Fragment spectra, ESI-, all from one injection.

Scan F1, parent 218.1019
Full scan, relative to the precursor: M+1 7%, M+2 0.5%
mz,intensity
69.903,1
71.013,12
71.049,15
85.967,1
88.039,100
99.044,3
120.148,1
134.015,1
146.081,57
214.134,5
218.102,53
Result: [M-H]- of C9H17NO5: pantothenic acid, CC(C)(CO)C(O)C(=O)NCCC(=O)O. tR 6.4 min.

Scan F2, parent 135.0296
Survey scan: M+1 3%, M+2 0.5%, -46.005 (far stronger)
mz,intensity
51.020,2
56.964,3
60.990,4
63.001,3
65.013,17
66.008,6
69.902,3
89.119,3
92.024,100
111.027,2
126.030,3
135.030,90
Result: Ion formula probably C4H7O5-. This spectrum alone may not be enough to confirm it. Much of the strong signal is not assigned to this ion. tR 7.0 min.

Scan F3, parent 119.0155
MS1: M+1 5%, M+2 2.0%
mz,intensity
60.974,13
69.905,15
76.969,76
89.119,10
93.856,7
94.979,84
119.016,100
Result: Reads as inorganic or metal-containing ion. tR 7.4 min.

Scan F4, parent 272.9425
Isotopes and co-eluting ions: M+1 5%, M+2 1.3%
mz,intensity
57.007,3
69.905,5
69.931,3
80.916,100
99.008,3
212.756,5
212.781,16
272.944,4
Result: Reads as inorganic or metal-containing ion. tR 7.9 min.

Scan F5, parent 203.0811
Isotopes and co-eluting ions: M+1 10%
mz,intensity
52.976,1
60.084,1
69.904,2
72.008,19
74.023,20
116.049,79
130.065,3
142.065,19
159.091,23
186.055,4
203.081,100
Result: Ion formula probably C11H11N2O2-. This spectrum alone may not be enough to confirm it. tR 8.3 min.

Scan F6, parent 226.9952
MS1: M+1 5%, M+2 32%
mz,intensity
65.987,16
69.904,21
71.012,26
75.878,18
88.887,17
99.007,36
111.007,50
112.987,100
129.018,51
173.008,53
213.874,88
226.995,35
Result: Ion formula probably C6H8ClO7-. This scan alone may not settle the call. tR 8.8 min.

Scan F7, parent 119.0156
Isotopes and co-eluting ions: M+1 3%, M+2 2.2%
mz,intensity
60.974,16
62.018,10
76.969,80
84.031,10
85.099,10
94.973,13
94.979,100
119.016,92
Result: Reads as inorganic or metal-containing ion. tR 9.1 min.

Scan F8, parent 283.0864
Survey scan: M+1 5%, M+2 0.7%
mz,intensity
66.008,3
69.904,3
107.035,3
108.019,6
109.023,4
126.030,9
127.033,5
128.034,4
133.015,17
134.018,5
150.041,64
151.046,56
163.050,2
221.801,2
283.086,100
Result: Likely Guanosine, Nc1nc2c(ncn2C2OC(CO)C(O)C2O)c(=O)[nH]1 (C10H13N5O5, [M-H]-). The selected precursor is its M+1 isotope peak. tR 9.1 min.

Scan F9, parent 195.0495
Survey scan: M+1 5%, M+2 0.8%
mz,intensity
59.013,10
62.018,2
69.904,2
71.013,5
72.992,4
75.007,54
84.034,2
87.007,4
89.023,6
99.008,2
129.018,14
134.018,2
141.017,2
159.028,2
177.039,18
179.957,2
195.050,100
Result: Ion formula probably C6H11O7-. This spectrum alone may not be enough to confirm it. tR 9.8 min.

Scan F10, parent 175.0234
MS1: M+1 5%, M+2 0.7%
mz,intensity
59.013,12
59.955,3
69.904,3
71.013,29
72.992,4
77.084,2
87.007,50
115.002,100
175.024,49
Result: Ion formula probably C6H7O6-. This spectrum alone may not be enough to confirm it. tR 9.9 min.

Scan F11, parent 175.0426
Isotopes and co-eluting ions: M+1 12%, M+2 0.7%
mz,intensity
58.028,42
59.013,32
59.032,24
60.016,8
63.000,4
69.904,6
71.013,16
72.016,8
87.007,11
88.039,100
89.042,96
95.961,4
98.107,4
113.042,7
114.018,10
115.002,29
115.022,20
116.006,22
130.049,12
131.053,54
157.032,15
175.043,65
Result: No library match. No formula scored well. Mass differences fit H2O to 157.032, CO2 to 131.053, C2H4O2 to 115.022, C3H2O3 to 89.042. tR 10.6 min.

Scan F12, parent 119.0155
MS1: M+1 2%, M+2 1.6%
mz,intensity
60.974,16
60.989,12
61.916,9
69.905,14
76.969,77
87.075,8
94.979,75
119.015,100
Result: Reads as inorganic or metal-containing ion. tR 10.7 min.

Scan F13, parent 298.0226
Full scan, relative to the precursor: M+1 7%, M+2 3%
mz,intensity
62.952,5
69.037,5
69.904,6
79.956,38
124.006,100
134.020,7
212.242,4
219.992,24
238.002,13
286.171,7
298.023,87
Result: Ion formula probably C8H12NO9S-. tR 10.8 min.

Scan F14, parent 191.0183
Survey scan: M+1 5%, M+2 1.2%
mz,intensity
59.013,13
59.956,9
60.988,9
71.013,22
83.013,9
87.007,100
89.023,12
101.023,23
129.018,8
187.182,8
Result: Likely formula C6H8O7 ([M-H]-, ion C6H7O7-). tR 10.9 min.

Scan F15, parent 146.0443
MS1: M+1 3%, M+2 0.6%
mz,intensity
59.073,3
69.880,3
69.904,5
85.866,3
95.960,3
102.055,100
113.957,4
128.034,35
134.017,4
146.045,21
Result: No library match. No formula scored well. Mass differences fit H2O to 128.034, CO2 to 102.055. tR 11.3 min.

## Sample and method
Organism: Mus musculus
Mass spectrometer: Thermo Q Exactive Orbitrap
This injection: time: postnatal day 17; health: oxygen-induced retinopathy; material: retina; strain: C57BL/6J; treatment: vehicle (PBS); chromatography: HILIC; SeQuant ZIC-pHILIC (150 x 2.1mm, 5um)
Study: Exogenous L-serine supply protects against retinopathy of prematurity in a murine model
